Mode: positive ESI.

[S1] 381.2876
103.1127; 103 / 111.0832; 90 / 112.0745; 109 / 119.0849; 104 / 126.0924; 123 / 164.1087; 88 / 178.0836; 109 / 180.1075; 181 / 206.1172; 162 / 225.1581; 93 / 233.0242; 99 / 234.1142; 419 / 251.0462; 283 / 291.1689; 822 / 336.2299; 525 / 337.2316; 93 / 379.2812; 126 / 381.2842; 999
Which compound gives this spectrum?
Neutral losses: C2H7N to 336.2299. Ion formula probably C20H37N4O3+. A better scan would help confirm this. RT 11.8 min.

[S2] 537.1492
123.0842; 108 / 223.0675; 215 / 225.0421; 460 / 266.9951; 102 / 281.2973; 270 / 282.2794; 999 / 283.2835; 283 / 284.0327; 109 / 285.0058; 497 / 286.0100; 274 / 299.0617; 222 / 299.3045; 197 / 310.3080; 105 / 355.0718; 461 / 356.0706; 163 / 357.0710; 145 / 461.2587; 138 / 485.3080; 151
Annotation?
Reads as siloxane background ion. A better scan would help confirm this. Confidence 0.92. RT 12.1 min.

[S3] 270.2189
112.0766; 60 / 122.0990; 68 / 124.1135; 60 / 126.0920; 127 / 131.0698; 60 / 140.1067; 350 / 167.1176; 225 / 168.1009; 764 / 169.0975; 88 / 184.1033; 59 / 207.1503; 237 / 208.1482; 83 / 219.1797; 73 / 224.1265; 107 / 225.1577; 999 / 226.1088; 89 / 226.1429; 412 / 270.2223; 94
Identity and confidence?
Ion formula probably C14H28N3O2+. Confidence 0.86. RT 12.1 min.

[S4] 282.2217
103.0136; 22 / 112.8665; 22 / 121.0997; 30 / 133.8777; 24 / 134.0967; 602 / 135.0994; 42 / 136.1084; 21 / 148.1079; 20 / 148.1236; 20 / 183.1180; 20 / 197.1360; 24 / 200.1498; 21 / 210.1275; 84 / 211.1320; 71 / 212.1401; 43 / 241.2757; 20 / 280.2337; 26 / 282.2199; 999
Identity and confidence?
Tentatively DBDPA, CC(C)(C)c1ccc(Nc2ccc(C(C)(C)C)cc2)cc1 or a related isomer (C20H27N, [M+H]+). Likely class: Benzene and substituted derivatives. Confidence 0.58. RT 12.3 min.
Chance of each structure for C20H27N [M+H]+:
  45% DBDPA, CC(C)(C)c1ccc(Nc2ccc(C(C)(C)C)cc2)cc1
  23% N-phenyl-4-(2,4,4-trimethylpentan-2-yl)aniline, CC(C)(C)CC(C)(C)c1ccc(Nc2ccccc2)cc1
  32% not listed

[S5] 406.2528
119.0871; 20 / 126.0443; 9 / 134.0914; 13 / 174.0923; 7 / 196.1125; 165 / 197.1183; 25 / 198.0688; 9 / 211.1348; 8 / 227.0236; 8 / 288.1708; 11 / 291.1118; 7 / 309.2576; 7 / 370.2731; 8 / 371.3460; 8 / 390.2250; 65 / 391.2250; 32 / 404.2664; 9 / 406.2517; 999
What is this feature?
Tentatively diAMS, CC(C)(c1ccccc1)c1ccc(Nc2ccc(C(C)(C)c3ccccc3)cc2)cc1 (C30H31N, [M+H]+). Confidence 0.63. RT 12.3 min.
Chance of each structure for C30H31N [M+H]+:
  63% diAMS, CC(C)(c1ccccc1)c1ccc(Nc2ccc(C(C)(C)c3ccccc3)cc2)cc1
  37% not listed

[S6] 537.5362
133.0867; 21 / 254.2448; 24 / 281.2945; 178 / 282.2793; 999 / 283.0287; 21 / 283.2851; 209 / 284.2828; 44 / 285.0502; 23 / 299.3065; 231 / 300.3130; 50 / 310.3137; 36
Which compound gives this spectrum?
Tentatively N-[2-(hexadecanoylamino)ethyl]hexadecanamide, CCCCCCCCCCCCCCCC(=O)NCCNC(=O)CCCCCCCCCCCCCCC or a related isomer (C34H68N2O2, [M+H]+). Confidence 0.67. RT 12.4 min.
Chance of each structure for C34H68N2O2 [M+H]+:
  67% N-[2-(hexadecanoylamino)ethyl]hexadecanamide, CCCCCCCCCCCCCCCC(=O)NCCNC(=O)CCCCCCCCCCCCCCC
  33% not listed

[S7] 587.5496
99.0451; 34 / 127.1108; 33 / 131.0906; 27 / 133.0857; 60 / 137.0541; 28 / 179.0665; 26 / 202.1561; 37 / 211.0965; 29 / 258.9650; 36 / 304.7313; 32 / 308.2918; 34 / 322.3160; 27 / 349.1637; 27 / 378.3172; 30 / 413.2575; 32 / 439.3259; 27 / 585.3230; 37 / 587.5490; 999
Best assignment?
Ion formula C36H72N2NaO2+; adduct and structure open. This ion alone may not settle the call. RT 12.5 min.

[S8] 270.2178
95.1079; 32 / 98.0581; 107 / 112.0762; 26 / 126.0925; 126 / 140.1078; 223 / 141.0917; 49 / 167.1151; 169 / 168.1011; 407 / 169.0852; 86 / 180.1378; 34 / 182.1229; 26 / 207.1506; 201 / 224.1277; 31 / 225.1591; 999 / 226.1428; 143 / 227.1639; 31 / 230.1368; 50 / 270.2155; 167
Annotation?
Neutral losses: C2H7N to 225.1591. Likely formula C14H27N3O2 ([M+H]+, ion C14H28N3O2+). Confidence 0.87. RT 12.6 min.

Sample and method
Species named by the depositors: Colostethus panamansis
Mass spectrometer: maXis
Extract: ethyl acetate
Medium: R2A broth
Setting: ventral skin
Study: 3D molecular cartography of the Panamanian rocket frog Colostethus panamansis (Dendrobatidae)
